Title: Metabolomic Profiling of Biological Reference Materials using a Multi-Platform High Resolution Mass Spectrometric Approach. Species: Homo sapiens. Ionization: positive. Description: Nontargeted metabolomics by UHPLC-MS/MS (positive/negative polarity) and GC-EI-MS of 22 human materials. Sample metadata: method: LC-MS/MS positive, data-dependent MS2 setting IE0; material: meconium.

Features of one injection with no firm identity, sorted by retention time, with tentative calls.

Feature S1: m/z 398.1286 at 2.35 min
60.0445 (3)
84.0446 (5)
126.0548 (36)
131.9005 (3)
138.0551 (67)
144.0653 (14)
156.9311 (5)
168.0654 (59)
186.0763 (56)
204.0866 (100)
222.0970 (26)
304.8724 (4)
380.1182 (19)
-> [M+H]+ of C14H23NO12; a weak lead is beta-GlcpA-(1->3)-GalpNAc, CC(=O)NC1C(O)OC(CO)C(O)C1OC1OC(C(=O)O)C(O)C(O)C1O or something close to it. Class: Organooxygen compounds.
Chance of each structure for C14H23NO12 [M+H]+: beta-GlcpA-(1->3)-GalpNAc, CC(=O)NC1C(O)OC(CO)C(O)C1OC1OC(C(=O)O)C(O)C(O)C1O, p=0.57; alpha-GlcNAc-(1->4)-GlcA, CC(=O)NC1C(OC2C(C(=O)O)OC(O)C(O)C2O)OC(CO)C(O)C1O, p=0.04; something else, p=0.39
Peak assignments: 84.0446 = C4H6NO+; 126.0548 = C6H8NO2+; 138.0551 = C7H8NO2+; 144.0653 = C6H10NO3+; 168.0654 = C8H10NO3+; 186.0763 = C8H12NO4+; 204.0866 = C8H14NO5+; 222.0970 = C8H16NO6+; 380.1182 = C14H22NO11+

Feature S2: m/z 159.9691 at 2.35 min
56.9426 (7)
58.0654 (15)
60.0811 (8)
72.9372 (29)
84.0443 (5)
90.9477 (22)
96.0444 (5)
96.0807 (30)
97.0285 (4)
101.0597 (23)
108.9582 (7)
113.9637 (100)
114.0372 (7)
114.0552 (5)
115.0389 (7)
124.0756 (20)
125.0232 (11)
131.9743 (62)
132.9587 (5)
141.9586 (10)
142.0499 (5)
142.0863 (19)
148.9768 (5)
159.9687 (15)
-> Reads as inorganic or metal-containing ion.

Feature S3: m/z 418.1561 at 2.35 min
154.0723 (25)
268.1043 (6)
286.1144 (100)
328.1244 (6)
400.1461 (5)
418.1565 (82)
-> Ion C15H24N5O9+, likely [M+H]+ of C15H23N5O9; structure open.
Peak assignments: 154.0723 = C5H8N5O+; 268.1043 = C10H14N5O4+; 286.1144 = C10H16N5O5+; 328.1244 = C12H18N5O6+; 400.1461 = C15H22N5O8+; 418.1565 = C15H24N5O9+ precursor

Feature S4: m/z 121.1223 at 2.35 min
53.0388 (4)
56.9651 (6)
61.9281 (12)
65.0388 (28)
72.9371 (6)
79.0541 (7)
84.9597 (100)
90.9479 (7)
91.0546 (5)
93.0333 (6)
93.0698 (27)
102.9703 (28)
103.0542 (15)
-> Ion formula C6H17O2+; adduct and structure open. This ion alone may not settle the call. Much of the strong signal is not assigned to this ion.

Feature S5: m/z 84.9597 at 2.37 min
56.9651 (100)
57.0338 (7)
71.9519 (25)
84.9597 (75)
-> Losses from the precursor: CO to 56.9651. Formula: undetermined. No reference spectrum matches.

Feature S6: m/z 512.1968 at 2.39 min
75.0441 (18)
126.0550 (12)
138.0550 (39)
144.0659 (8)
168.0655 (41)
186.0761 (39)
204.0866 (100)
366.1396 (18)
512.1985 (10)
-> [M+H-H2O]+ of C20H35NO15; a weak lead is globo-H, CC(=O)NC1C(O)OC(CO)C(O)C1OC1OC(CO)C(O)C(O)C1OC1OC(C)C(O)C(O)C1O or something close to it.
Chance of each structure for C20H35NO15 [M+H-H2O]+: globo-H, CC(=O)NC1C(O)OC(CO)C(O)C1OC1OC(CO)C(O)C(O)C1OC1OC(C)C(O)C(O)C1O, p=0.31; Glycan Le-X Trisaccharide, CC(=O)NC1C(O)OC(CO)C(OC2OC(CO)C(O)C(O)C2O)C1OC1OC(C)C(O)C(O)C1O, p=0.08; Glycan Le-A Trisaccharide, CC(=O)NC1C(O)OC(CO)C(OC2OC(C)C(O)C(O)C2O)C1OC1OC(CO)C(O)C(O)C1O, p=0.06; something else, p=0.55
Peak assignments: 75.0441 = C3H7O2+; 126.0550 = C6H8NO2+; 138.0550 = C7H8NO2+; 144.0659 = C6H10NO3+; 168.0655 = C8H10NO3+; 186.0761 = C8H12NO4+; 204.0866 = C8H14NO5+; 366.1396 = C14H24NO10+; 512.1985 = C20H34NO14+ precursor

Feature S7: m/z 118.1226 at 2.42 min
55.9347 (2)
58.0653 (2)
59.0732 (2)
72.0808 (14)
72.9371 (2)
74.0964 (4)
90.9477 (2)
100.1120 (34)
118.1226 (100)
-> Likely N,N-Diethylethanolamine, CCN(CC)CCO (C6H15NO, [M+H]+).
Chance of each structure for C6H15NO [M+H]+: N,N-Diethylethanolamine, CCN(CC)CCO, p=0.73; something else, p=0.27
Peak assignments: 58.0653 = C3H8N+; 72.0808 = C4H10N+; 74.0964 = C4H12N+; 100.1120 = C6H14N+; 118.1226 = C6H16NO+ precursor

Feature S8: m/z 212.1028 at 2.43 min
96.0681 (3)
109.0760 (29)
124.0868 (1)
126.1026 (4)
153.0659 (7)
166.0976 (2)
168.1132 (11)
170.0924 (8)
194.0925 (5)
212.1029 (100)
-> Likely N-Acetyl-3-methylhistidine, CC(=O)NC(Cc1cncn1C)C(=O)O (C9H13N3O3, [M+H]+). Class: Carboxylic acids and derivatives.
Chance of each structure for C9H13N3O3 [M+H]+: N-Acetyl-3-methylhistidine, CC(=O)NC(Cc1cncn1C)C(=O)O, p=0.71; N-Acetyl-1-methyl-histidine, CC(=O)NC(Cc1cn(C)cn1)C(=O)O, p=0.07; something else, p=0.22
Peak assignments: 109.0760 = C6H9N2+; 126.1026 = C6H12N3+; 153.0659 = C7H9N2O2+ (*C(Cc1cncn1C)C(=O)O); 166.0976 = C8H12N3O+; 168.1132 = C8H14N3O+; 170.0924 = C7H12N3O2+; 194.0925 = C9H12N3O2+; 212.1029 = C9H14N3O3+ precursor

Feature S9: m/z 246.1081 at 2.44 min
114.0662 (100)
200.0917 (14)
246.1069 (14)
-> Ion C9H16N3O5+, likely [M+H]+ of C9H15N3O5; structure open.
Chance of each structure: CC(O)c1cn(C2OC(CO)C(O)C2O)nn1 as [M+H]+, p=0.07; Zebularine, O=c1ncccn1C1OC(CO)C(O)C1O as [M+NH4]+, p=0.04; something else, p=0.89
Peak assignments: 114.0662 = C4H8N3O+; 246.1069 = C9H16N3O5+ precursor

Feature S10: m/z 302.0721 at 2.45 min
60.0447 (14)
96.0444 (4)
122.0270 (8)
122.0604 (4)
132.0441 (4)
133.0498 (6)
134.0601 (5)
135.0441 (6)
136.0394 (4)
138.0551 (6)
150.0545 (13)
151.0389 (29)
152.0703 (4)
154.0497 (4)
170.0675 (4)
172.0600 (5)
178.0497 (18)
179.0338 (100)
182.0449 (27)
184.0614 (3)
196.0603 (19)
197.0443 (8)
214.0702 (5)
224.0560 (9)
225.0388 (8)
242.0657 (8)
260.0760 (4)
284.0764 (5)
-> Fragments with one fitting formula: 60.0447 C2H6NO+. Formula: undetermined. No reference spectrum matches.

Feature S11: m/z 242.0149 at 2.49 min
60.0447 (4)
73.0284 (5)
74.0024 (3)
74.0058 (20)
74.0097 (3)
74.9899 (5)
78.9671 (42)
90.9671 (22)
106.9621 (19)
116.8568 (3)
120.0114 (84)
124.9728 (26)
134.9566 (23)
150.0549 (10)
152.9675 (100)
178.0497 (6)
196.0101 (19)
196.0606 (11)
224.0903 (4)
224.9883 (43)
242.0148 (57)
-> Likely 3-Mercaptolactate-cysteine disulfide, NC(CSSCC(O)C(=O)O)C(=O)O (C6H11NO5S2, [M+H]+).
Chance of each structure for C6H11NO5S2 [M+H]+: 3-Mercaptolactate-cysteine disulfide, NC(CSSCC(O)C(=O)O)C(=O)O, p=0.73; something else, p=0.27
Peak assignments: 60.0447 = C2H6NO+; 73.0284 = C3H5O2+; 74.0058 = C2H4NS+; 74.9899 = C2H3OS+; 78.9671 = CH3S2+; 90.9671 = C2H3S2+; 106.9621 = C2H3OS2+; 120.0114 = C3H6NO2S+; 124.9728 = C2H5O2S2+; 134.9566 = C3H3O2S2+; 152.9675 = C3H5O3S2+; 196.0101 = C5H10NO3S2+; 224.9883 = C6H9O5S2+; 242.0148 = C6H12NO5S2+ precursor

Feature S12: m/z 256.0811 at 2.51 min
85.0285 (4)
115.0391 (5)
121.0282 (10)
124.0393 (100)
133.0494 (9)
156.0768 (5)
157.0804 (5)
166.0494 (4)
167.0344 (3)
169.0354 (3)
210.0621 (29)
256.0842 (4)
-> Likely ribosylnicotinic acid, O=C([O-])c1ccc[n+](C2OC(CO)C(O)C2O)c1 (C11H13NO6, [M+H]+).
Chance of each structure for C11H13NO6 [M+H]+: ribosylnicotinic acid, O=C([O-])c1ccc[n+](C2OC(CO)C(O)C2O)c1, p=0.75; O=C([O-])c1ccc[n+](C2OCC(O)C(O)C2O)c1, p=0.04; something else, p=0.21
Peak assignments: 85.0285 = C4H5O2+; 115.0391 = C5H7O3+; 121.0282 = C7H5O2+; 124.0393 = C6H6NO2+ (*[n+]1cccc(C(=O)[O-])c1); 133.0494 = C5H9O4+ (*C1OC(CO)C(O)C1O); 166.0494 = C8H8NO3+; 256.0842 = C11H14NO6+ precursor

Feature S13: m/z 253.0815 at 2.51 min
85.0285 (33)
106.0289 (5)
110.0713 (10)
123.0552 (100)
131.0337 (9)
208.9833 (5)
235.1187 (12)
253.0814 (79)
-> Ion C11H13N2O5+, likely [M]+ of C11H13N2O5; structure open.
Chance of each structure for C11H13N2O5 [M]+: NC(=O)c1ccc[n+](C(CCC(=O)O)C(=O)O)c1 (in silico), p=0.17; something else, p=0.83
Peak assignments: 85.0285 = C4H5O2+; 106.0289 = C6H4NO+; 123.0552 = C6H7N2O+; 131.0337 = C5H7O4+; 253.0814 = C11H13N2O5+ precursor

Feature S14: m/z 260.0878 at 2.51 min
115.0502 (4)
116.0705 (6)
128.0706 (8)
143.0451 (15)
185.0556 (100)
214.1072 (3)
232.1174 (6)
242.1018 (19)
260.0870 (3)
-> Ion C9H14N3O6+, likely [M+H]+ of C9H13N3O6; structure open.
Peak assignments: 115.0502 = C4H7N2O2+; 116.0705 = C5H10NO2+; 128.0706 = C6H10NO2+; 143.0451 = C5H7N2O3+; 185.0556 = C7H9N2O4+; 260.0870 = C9H14N3O6+ precursor

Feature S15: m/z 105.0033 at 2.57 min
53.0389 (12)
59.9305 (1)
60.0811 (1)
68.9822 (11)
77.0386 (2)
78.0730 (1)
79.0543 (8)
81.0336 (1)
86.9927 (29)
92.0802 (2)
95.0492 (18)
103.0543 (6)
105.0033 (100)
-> Losses from the precursor: H2O to 86.9927, 2 H2O to 68.9822. Formula: undetermined. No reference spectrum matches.

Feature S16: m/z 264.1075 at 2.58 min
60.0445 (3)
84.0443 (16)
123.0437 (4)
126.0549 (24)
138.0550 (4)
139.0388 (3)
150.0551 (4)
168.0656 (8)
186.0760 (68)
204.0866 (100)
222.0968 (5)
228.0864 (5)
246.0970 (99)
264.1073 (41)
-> Ion C10H18NO7+, likely [M+H]+ of C10H17NO7; structure open.
Peak assignments: 84.0443 = C4H6NO+; 126.0549 = C6H8NO2+; 138.0550 = C7H8NO2+; 150.0551 = C8H8NO2+; 168.0656 = C8H10NO3+; 186.0760 = C8H12NO4+; 204.0866 = C8H14NO5+; 222.0968 = C8H16NO6+; 228.0864 = C10H14NO5+; 246.0970 = C10H16NO6+; 264.1073 = C10H18NO7+ precursor

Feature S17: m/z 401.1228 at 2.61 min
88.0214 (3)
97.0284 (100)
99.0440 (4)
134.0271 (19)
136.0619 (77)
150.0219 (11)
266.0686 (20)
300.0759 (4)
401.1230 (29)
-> Tentatively Nc1ncnc2c1ncn2C1OC(CS(=O)CCC(N)C(=O)O)C(O)C1O (C14H20N6O6S, [M+H]+).
Chance of each structure for C14H20N6O6S [M+H]+: Nc1ncnc2c1ncn2C1OC(CS(=O)CCC(N)C(=O)O)C(O)C1O, p=0.64; something else, p=0.36
Peak assignments: 97.0284 = C5H5O2+; 99.0440 = C5H7O2+; 134.0271 = C4H8NO2S+; 136.0619 = C5H6N5+; 150.0219 = C4H8NO3S+; 266.0686 = C9H16NO6S+; 300.0759 = C10H14N5O4S+; 401.1230 = C14H21N6O6S+ precursor

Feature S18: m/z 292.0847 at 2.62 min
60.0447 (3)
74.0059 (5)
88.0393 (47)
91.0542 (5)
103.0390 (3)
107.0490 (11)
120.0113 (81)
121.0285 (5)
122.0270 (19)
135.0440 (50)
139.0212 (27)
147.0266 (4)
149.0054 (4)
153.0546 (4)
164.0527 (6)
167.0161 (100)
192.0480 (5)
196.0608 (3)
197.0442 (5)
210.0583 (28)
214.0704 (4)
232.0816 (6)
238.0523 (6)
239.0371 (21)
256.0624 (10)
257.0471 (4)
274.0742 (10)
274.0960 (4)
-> Tentatively Hawkinsin, NC(CSC1CC(O)C=CC1(O)CC(=O)O)C(=O)O (C11H17NO6S, [M+H]+).
Chance of each structure for C11H17NO6S [M+H]+: Hawkinsin, NC(CSC1CC(O)C=CC1(O)CC(=O)O)C(=O)O, p=0.60; something else, p=0.40
Peak assignments: 74.0059 = C2H4NS+; 88.0393 = C3H6NO2+; 91.0542 = C7H7+; 107.0490 = C7H7O+; 120.0113 = C3H6NO2S+; 121.0285 = C7H5O2+; 122.0270 = C3H8NO2S+; 135.0440 = C8H7O2+; 139.0212 = C7H7OS+; 164.0527 = C9H10NS+; 167.0161 = C8H7O2S+; 192.0480 = C10H10NOS+; 197.0442 = C9H9O5+; 210.0583 = C10H12NO2S+; 214.0704 = C9H12NO5+; 232.0816 = C9H14NO6+; 238.0523 = C11H12NO3S+; 239.0371 = C11H11O4S+; 257.0471 = C11H13O5S+; 274.0742 = C11H16NO5S+

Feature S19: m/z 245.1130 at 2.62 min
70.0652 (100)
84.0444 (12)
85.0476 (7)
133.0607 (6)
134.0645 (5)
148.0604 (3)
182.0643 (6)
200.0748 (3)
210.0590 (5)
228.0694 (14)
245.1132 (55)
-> Likely Prolylglutamic acid, O=C(O)CCC(NC(=O)C1CCCN1)C(=O)O or a close isomer (C10H16N2O5, [M+H]+).
Chance of each structure for C10H16N2O5 [M+H]+: Prolylglutamic acid, O=C(O)CCC(NC(=O)C1CCCN1)C(=O)O, p=0.72; something else, p=0.28
Peak assignments: 70.0652 = C4H8N+; 84.0444 = C4H6NO+; 133.0607 = C4H9N2O3+; 245.1132 = C10H17N2O5+ precursor
